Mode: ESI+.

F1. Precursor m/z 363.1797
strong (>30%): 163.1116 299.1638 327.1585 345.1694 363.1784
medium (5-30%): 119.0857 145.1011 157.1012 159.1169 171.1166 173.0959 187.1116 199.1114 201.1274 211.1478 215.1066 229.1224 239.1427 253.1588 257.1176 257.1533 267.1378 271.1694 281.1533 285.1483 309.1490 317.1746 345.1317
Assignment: Neutral losses: H2O to 345.1694, CH2O2 to 317.1746, 3 H2O to 309.1490, CH2O2 + H2O to 299.1638. By mass alone: 163.1116 C11H15O+, 159.1169 C12H15+, 157.1012 C12H13+, 145.1011 C11H13+, 119.0857 C9H11+. Formula: undetermined. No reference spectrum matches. tR 6.4 min.

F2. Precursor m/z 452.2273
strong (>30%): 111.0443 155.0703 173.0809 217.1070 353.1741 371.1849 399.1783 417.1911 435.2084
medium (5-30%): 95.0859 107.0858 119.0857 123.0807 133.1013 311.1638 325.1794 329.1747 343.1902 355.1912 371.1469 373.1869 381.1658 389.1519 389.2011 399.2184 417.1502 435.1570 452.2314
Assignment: C23H34NO8+; most likely C23H30O8 as [M+NH4]+. No structure assigned. tR 6.5 min.
Peaks:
  95.0859 C7H11+
  107.0858 C8H11+
  111.0443 C6H7O2+
  119.0857 C9H11+
  123.0807 C8H11O+
  133.1013 C10H13+
  155.0703 C8H11O3+
  173.0809 C8H13O4+
  217.1070 C10H17O5+
  329.1747 C20H25O4+
  343.1902 C21H27O4+
  355.1912 C22H27O4+ (CH7NO4 lost)
  373.1869 C18H29O8+ (C5H5N lost)
  417.1911 C23H29O7+ (H2O + NH3 lost)
  452.2314 precursor

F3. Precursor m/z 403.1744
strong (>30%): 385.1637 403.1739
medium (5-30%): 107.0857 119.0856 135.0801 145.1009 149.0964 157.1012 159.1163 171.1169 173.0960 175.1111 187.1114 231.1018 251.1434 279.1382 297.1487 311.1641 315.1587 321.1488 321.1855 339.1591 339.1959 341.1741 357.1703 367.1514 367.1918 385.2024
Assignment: C22H27O7+; most likely C22H26O7 as [M+H]+. No structure assigned. A better scan would help confirm this. tR 6.4 min.
Peaks:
  107.0857 C8H11+
  119.0856 C9H11+
  145.1009 C11H13+
  149.0964 C10H13O+
  157.1012 C12H13+
  159.1163 C12H15+
  171.1169 C13H15+
  173.0960 C12H13O+
  187.1114 C13H15O+
  231.1018 C14H15O3+
  251.1434 C18H19O+
  279.1382 C19H19O2+
  297.1487 C19H21O3+
  311.1641 C20H23O3+ (C2H4O4 lost)
  321.1488 C21H21O3+ (CH6O4 lost)
  339.1591 C21H23O4+ (CH2O2 + H2O lost)
  357.1703 C21H25O5+ (CH2O2 lost)
  403.1739 precursor

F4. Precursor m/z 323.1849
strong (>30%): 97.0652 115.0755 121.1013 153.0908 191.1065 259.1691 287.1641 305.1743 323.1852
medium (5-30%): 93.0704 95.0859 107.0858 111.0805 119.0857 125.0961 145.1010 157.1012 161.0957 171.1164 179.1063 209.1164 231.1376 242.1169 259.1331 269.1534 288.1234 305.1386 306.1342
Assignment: C18H27O5+; most likely C18H26O5 as [M+H]+. No structure assigned. tR 6.4 min.
Possible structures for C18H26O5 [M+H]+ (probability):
  0.38 CC=CCC1C(=O)OC2OC3(C)CCC4C(C)CCC1C24OO3
  0.62 something else
Peaks:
  93.0704 C7H9+
  95.0859 C7H11+
  97.0652 C6H9O+
  107.0858 C8H11+
  111.0805 C7H11O+
  115.0755 C6H11O2+
  119.0857 C9H11+
  121.1013 C9H13+
  125.0961 C8H13O+
  145.1010 C11H13+
  153.0908 C9H13O2+
  157.1012 C12H13+
  161.0957 C11H13O+
  171.1164 C13H15+
  179.1063 C11H15O2+
  191.1065 C12H15O2+
  231.1376 C15H19O2+ (C3H8O3 lost)
  259.1331 C16H19O3+ (C2H8O2 lost)
  259.1691 C17H23O2+ (CH2O2 + H2O lost)
  269.1534 C18H21O2+ (3 H2O lost)
  287.1641 C18H23O3+ (2 H2O lost)
  323.1852 precursor

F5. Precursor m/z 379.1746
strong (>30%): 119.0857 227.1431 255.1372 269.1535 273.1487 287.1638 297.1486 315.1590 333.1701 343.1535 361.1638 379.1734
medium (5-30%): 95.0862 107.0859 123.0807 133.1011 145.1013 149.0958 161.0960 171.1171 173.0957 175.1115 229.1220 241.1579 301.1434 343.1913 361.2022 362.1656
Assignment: Neutral losses: CH2O2 to 333.1701, CH2O2 + H2O to 315.1590. By mass alone: 171.1171 C13H15+, 161.0960 C11H13O+, 145.1013 C11H13+, 133.1011 C10H13+, 123.0807 C8H11O+, 119.0857 C9H11+, 107.0859 C8H11+, 95.0862 C7H11+. Formula: undetermined. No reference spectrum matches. tR 6.4 min.

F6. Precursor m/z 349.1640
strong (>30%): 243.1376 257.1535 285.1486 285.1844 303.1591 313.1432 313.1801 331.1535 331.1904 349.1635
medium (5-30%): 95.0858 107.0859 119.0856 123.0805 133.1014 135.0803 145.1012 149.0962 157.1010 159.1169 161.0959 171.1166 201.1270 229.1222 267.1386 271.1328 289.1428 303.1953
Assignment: C19H25O6+; most likely C19H24O6 as [M+H]+. No structure assigned. tR 6.6 min.
Peaks:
  95.0858 C7H11+
  107.0859 C8H11+
  119.0856 C9H11+
  123.0805 C8H11O+
  133.1014 C10H13+
  145.1012 C11H13+
  149.0962 C10H13O+
  157.1010 C12H13+
  159.1169 C12H15+
  161.0959 C11H13O+
  171.1166 C13H15+
  201.1270 C14H17O+
  229.1222 C15H17O2+
  243.1376 C16H19O2+
  257.1535 C17H21O2+ (C2H4O4 lost)
  267.1386 C18H19O2+ (CH6O4 lost)
  271.1328 C17H19O3+ (C2H6O3 lost)
  285.1486 C18H21O3+ (CH2O2 + H2O lost)
  303.1591 C18H23O4+ (CH2O2 lost)
  313.1432 C19H21O4+ (2 H2O lost)
  349.1635 precursor

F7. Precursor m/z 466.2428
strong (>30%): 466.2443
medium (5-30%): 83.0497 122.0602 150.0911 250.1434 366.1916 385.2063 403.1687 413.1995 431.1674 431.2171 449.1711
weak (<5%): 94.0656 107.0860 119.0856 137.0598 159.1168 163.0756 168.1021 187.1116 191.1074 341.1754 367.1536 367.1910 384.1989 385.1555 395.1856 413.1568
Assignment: Best ion formula, uncertain: C24H36NO8+. tR 6.5 min.
Peaks:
  83.0497 C5H7O+
  94.0656 C6H8N+
  107.0860 C8H11+
  119.0856 C9H11+
  122.0602 C7H8NO+
  137.0598 C8H9O2+
  150.0911 C9H12NO+
  159.1168 C12H15+
  163.0756 C10H11O2+
  168.1021 C9H14NO2+
  187.1116 C13H15O+
  191.1074 C12H15O2+
  250.1434 C14H20NO3+
  341.1754 C21H25O4+
  366.1916 C19H28NO6+
  367.1536 C22H23O5+ (C2H13NO3 lost)
  367.1910 C23H27O4+ (CH9NO4 lost)
  395.1856 C24H27O5+ (H9NO3 lost)
  466.2443 precursor

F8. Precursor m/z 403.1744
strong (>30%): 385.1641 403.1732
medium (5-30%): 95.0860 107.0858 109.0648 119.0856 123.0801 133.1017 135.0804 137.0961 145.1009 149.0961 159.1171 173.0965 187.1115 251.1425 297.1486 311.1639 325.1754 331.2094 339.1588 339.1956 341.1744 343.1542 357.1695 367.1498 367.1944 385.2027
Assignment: Neutral losses: H2O to 385.1641, CH2O2 to 357.1695, C2H4O2 to 343.1542, CH2O2 + H2O to 339.1588. By mass alone: 159.1171 C12H15+, 149.0961 C10H13O+, 137.0961 C9H13O+, 133.1017 C10H13+, 119.0856 C9H11+, 109.0648 C7H9O+, 107.0858 C8H11+, 95.0860 C7H11+. Formula: undetermined. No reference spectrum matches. tR 6.3 min.

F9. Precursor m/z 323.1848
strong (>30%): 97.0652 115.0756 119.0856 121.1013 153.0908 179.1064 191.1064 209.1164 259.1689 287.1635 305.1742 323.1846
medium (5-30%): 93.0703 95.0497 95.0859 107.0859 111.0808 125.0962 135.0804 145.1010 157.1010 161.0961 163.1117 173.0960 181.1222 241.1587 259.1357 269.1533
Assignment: C18H27O5+; most likely C18H26O5 as [M+H]+. No structure assigned. tR 6.5 min.
Possible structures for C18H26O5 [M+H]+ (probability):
  0.25 C=CCCC1C(=O)OC2OC3(C)CCC4C(C)CCC1C24OO3
  0.11 C=C1COC2OC3OC4(C)CCC5C(C)CCC(C12C)C35OO4
  0.04 C=CCC1(C)C(=O)OC2OC3(C)CCC4C(C)CCC1C24OO3
  0.60 something else
Peaks:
  93.0703 C7H9+
  95.0497 C6H7O+
  95.0859 C7H11+
  97.0652 C6H9O+
  107.0859 C8H11+
  111.0808 C7H11O+
  115.0756 C6H11O2+
  119.0856 C9H11+
  121.1013 C9H13+
  125.0962 C8H13O+
  145.1010 C11H13+
  153.0908 C9H13O2+
  157.1010 C12H13+
  161.0961 C11H13O+
  163.1117 C11H15O+
  173.0960 C12H13O+
  179.1064 C11H15O2+
  181.1222 C11H17O2+
  191.1064 C12H15O2+
  241.1587 C17H21O+ (CH6O4 lost)
  259.1689 C17H23O2+ (CH2O2 + H2O lost)
  269.1533 C18H21O2+ (3 H2O lost)
  323.1846 precursor

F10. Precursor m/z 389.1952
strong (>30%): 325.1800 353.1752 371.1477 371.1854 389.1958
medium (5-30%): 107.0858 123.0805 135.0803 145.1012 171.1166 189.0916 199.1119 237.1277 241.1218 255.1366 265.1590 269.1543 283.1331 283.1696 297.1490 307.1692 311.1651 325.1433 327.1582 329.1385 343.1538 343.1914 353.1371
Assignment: C22H29O6+; most likely C22H28O6 as [M+H]+. No structure assigned. tR 6.5 min.
Possible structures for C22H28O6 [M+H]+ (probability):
  0.14 Quassin, COC1=CC(C)C2CC3OC(=O)CC4C(C)=C(OC)C(=O)C(C2(C)C1=O)C34C
  0.08 COC1=CC(C)C2CC3OC(=O)C=C4C(C)C5OCOC5C(C43C)C2(C)C1=O
  0.05 COC1=CC(C)C2CC3OC(=O)CC4C(C)=C(CO)C(=O)C(C2(C)C1=O)C34C
  0.03 CC1C(=O)C=C2CCC3C(C(=O)CC4(C)C3CCC4(O)C(=O)CO)C2(C)C1=O
  0.70 something else
Peaks:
  107.0858 C8H11+
  123.0805 C8H11O+
  145.1012 C11H13+
  171.1166 C13H15+
  189.0916 C12H13O2+
  199.1119 C14H15O+
  237.1277 C17H17O+
  241.1218 C16H17O2+
  265.1590 C19H21O+
  269.1543 C18H21O2+
  283.1331 C18H19O3+
  283.1696 C19H23O2+
  297.1490 C19H21O3+ (C3H8O3 lost)
  307.1692 C21H23O2+ (CH6O4 lost)
  311.1651 C20H23O3+ (C2H6O3 lost)
  325.1433 C20H21O4+ (C2H8O2 lost)
  325.1800 C21H25O3+ (CH2O2 + H2O lost)
  329.1385 C19H21O5+ (C3H8O lost)
  343.1538 C20H23O5+ (C2H6O lost)
  343.1914 C21H27O4+ (CH2O2 lost)
  353.1752 C22H25O4+ (2 H2O lost)
  371.1854 C22H27O5+ (H2O lost)
  389.1958 precursor

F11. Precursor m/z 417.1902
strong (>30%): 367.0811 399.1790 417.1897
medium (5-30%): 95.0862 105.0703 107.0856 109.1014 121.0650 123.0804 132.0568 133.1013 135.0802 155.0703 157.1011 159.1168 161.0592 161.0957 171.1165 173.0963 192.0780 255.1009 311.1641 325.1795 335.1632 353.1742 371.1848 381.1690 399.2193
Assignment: C23H29O7+; most likely C23H28O7 as [M+H]+. No structure assigned. tR 6.4 min.
Peaks:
  95.0862 C7H11+
  105.0703 C8H9+
  107.0856 C8H11+
  109.1014 C8H13+
  121.0650 C8H9O+
  123.0804 C8H11O+
  132.0568 C9H8O+•
  133.1013 C10H13+
  155.0703 C8H11O3+
  157.1011 C12H13+
  159.1168 C12H15+
  161.0592 C10H9O2+
  161.0957 C11H13O+
  171.1165 C13H15+
  173.0963 C12H13O+
  192.0780 C11H12O3+•
  311.1641 C20H23O3+
  325.1795 C21H25O3+ (C2H4O4 lost)
  417.1897 precursor

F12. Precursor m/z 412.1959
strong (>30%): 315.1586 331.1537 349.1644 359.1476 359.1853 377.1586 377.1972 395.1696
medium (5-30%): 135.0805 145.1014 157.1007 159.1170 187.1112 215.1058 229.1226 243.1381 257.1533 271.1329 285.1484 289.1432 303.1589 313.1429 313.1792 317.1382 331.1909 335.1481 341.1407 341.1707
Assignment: C20H30NO8+; most likely C20H26O8 as [M+NH4]+. No structure assigned. tR 6.4 min.
Peaks:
  145.1014 C11H13+
  157.1007 C12H13+
  159.1170 C12H15+
  187.1112 C13H15O+
  229.1226 C15H17O2+
  243.1381 C16H19O2+
  257.1533 C17H21O2+
  271.1329 C17H19O3+
  285.1484 C18H21O3+
  289.1432 C17H21O4+
  303.1589 C18H23O4+
  317.1382 C18H21O5+ (C2H9NO3 lost)
  331.1537 C19H23O5+ (CH7NO3 lost)
  349.1644 C19H25O6+ (CH5NO2 lost)

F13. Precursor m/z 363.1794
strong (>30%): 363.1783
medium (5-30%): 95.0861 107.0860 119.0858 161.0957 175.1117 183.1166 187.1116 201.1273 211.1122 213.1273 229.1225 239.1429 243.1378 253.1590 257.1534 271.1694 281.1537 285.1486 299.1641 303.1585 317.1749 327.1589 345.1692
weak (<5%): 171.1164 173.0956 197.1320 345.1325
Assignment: Neutral losses: H2O to 345.1692, 2 H2O to 327.1589, CH2O2 to 317.1749, CH2O2 + H2O to 299.1641. By mass alone: 119.0858 C9H11+, 107.0860 C8H11+, 95.0861 C7H11+. Formula: undetermined. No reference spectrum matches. tR 6.6 min.

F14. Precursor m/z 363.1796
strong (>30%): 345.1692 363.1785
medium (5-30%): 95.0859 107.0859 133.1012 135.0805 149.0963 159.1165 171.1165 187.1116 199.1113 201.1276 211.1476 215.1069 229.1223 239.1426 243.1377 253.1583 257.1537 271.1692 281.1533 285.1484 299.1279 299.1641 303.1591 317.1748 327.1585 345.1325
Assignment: Neutral losses: H2O to 345.1692, 2 H2O to 327.1585, CH2O2 to 317.1748, CH2O2 + H2O to 299.1641. By mass alone: 149.0963 C10H13O+, 133.1012 C10H13+, 107.0859 C8H11+, 95.0859 C7H11+. Formula: undetermined. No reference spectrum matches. tR 6.5 min.

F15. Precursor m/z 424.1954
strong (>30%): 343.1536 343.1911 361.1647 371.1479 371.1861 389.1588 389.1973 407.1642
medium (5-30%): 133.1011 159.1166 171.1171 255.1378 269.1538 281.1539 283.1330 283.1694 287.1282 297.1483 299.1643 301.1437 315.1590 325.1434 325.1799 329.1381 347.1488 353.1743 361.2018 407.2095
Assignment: C21H30NO8+; most likely C21H26O8 as [M+NH4]+. No structure assigned. tR 6.4 min.
Peaks:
  133.1011 C10H13+
  159.1166 C12H15+
  171.1171 C13H15+
  255.1378 C17H19O2+
  269.1538 C18H21O2+
  281.1539 C19H21O2+
  283.1330 C18H19O3+
  283.1694 C19H23O2+
  287.1282 C17H19O4+
  297.1483 C19H21O3+
  299.1643 C19H23O3+
  301.1437 C18H21O4+
  315.1590 C19H23O4+
  325.1434 C20H21O4+ (CH9NO4 lost)
  329.1381 C19H21O5+ (C2H9NO3 lost)
  347.1488 C19H23O6+ (C2H7NO2 lost)
  361.1647 C20H25O6+ (CH5NO2 lost)

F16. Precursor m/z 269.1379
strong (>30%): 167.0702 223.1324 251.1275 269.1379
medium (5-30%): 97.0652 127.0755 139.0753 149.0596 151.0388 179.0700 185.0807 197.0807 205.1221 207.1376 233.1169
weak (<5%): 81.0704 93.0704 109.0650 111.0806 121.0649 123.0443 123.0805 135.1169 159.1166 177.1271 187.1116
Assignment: C14H21O5+; most likely C14H20O5 as [M+H]+. No structure assigned. tR 6.5 min.
Peaks:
  81.0704 C6H9+
  93.0704 C7H9+
  97.0652 C6H9O+
  109.0650 C7H9O+
  111.0806 C7H11O+
  121.0649 C8H9O+
  123.0443 C7H7O2+
  123.0805 C8H11O+
  127.0755 C7H11O2+
  135.1169 C10H15+
  139.0753 C8H11O2+
  149.0596 C9H9O2+
  151.0388 C8H7O3+
  159.1166 C12H15+
  167.0702 C9H11O3+
  177.1271 C12H17O+ (C2H4O4 lost)
  179.0700 C10H11O3+ (C4H10O2 lost)
  185.0807 C9H13O4+ (C5H8O lost)
  187.1116 C13H15O+ (CH6O4 lost)
  197.0807 C10H13O4+ (C4H8O lost)
  205.1221 C13H17O2+ (CH2O2 + H2O lost)
  207.1376 C13H19O2+ (CH2O3 lost)
  223.1324 C13H19O3+ (CH2O2 lost)
  233.1169 C14H17O3+ (2 H2O lost)
  251.1275 C14H19O4+ (H2O lost)
  269.1379 precursor

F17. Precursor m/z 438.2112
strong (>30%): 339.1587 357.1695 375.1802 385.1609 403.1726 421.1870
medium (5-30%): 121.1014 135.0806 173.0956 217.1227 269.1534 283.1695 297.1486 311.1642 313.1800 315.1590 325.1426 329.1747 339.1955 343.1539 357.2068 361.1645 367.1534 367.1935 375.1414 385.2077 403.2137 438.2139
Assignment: C22H32NO8+; most likely C22H28O8 as [M+NH4]+. No structure assigned. tR 6.5 min.
Peaks:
  121.1014 C9H13+
  173.0956 C12H13O+
  217.1227 C14H17O2+
  269.1534 C18H21O2+
  283.1695 C19H23O2+
  297.1486 C19H21O3+
  311.1642 C20H23O3+
  313.1800 C20H25O3+
  315.1590 C19H23O4+
  329.1747 C20H25O4+
  343.1539 C20H23O5+ (C2H9NO3 lost)
  357.1695 C21H25O5+ (CH7NO3 lost)
  361.1645 C20H25O6+ (C2H7NO2 lost)
  375.1802 C21H27O6+ (CH5NO2 lost)
  421.1870 C22H29O8+ (NH3 lost)
  438.2139 precursor

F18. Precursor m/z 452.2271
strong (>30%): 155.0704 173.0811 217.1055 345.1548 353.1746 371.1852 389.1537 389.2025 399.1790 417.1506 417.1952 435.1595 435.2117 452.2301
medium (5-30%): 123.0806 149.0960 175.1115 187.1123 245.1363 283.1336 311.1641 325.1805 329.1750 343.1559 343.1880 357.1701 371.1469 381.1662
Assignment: C23H34NO8+; most likely C23H30O8 as [M+NH4]+. No structure assigned. A better scan would help confirm this. tR 6.4 min.
Peaks:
  123.0806 C8H11O+
  149.0960 C10H13O+
  155.0704 C8H11O3+
  173.0811 C8H13O4+
  175.1115 C12H15O+
  187.1123 C13H15O+
  311.1641 C20H23O3+
  325.1805 C21H25O3+
  329.1750 C20H25O4+
  345.1548 C16H25O8+
  353.1746 C22H25O4+ (CH9NO4 lost)
  357.1701 C21H25O5+ (C2H9NO3 lost)
  371.1852 C22H27O5+ (CH7NO3 lost)
  452.2301 precursor

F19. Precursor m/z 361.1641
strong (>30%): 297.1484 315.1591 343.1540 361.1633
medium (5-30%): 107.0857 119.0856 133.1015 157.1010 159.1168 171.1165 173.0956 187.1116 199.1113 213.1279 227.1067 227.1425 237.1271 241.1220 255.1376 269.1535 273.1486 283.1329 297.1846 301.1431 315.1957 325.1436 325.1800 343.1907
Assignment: C20H25O6+; most likely C20H24O6 as [M+H]+. No structure assigned. tR 6.4 min.
Peaks:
  107.0857 C8H11+
  119.0856 C9H11+
  133.1015 C10H13+
  157.1010 C12H13+
  159.1168 C12H15+
  171.1165 C13H15+
  173.0956 C12H13O+
  187.1116 C13H15O+
  199.1113 C14H15O+
  213.1279 C15H17O+
  227.1067 C15H15O2+
  227.1425 C16H19O+
  237.1271 C17H17O+
  241.1220 C16H17O2+
  255.1376 C17H19O2+
  269.1535 C18H21O2+ (C2H4O4 lost)
  273.1486 C17H21O3+ (C3H4O3 lost)
  283.1329 C18H19O3+ (C2H6O3 lost)
  297.1484 C19H21O3+ (CH2O2 + H2O lost)
  301.1431 C18H21O4+ (C2H4O2 lost)
  315.1591 C19H23O4+ (CH2O2 lost)
  325.1436 C20H21O4+ (2 H2O lost)
  343.1540 C20H23O5+ (H2O lost)
  361.1633 precursor

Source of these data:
Source given for the study: environmental samples
MS platform: Q Exactive
Study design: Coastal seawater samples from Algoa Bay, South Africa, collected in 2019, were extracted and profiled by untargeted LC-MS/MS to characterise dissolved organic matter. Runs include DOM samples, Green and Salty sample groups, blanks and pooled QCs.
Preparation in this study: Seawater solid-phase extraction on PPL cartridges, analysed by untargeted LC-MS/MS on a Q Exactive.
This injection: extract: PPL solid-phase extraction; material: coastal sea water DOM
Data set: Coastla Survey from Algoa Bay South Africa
